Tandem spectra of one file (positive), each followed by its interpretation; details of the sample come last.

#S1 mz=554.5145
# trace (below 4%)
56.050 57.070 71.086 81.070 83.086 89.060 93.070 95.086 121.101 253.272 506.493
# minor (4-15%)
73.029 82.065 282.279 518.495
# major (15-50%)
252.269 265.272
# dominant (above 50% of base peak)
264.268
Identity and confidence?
Probably Cer 34:1;O3, C34H67NO4, as [M+H]+. Estimated probability 0.85. tR 6.6 min.
Assigned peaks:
73.029: C3H5O2+
82.065: C5H8N+
252.269: C17H34N+
264.268: C18H34N+
282.279: C18H36NO+
518.495: C34H64NO2+ (2 H2O lost)

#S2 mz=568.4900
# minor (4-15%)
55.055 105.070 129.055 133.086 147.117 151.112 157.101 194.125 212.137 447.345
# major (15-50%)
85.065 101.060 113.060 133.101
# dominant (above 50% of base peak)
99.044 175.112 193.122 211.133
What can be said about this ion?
Low-mass fragments fit 157.101 C12H13+, 147.117 C11H15+, 133.101 C10H13+, 105.070 C8H9+, 55.055 C4H7+. Tentative formulas, best first: C34H66NO5+ 0.28. tR 6.6 min.

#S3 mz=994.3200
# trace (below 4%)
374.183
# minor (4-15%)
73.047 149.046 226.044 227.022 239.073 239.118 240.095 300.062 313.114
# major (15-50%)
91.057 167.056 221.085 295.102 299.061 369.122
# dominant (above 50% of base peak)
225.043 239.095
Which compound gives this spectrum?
Likely siloxane background ion. Estimated probability 0.95. tR 6.6 min.

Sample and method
Source: Homo sapiens
Instrument: Q Exactive
Material: feces
Extract: ethanol-water (9:1)
Time: day 3
Method: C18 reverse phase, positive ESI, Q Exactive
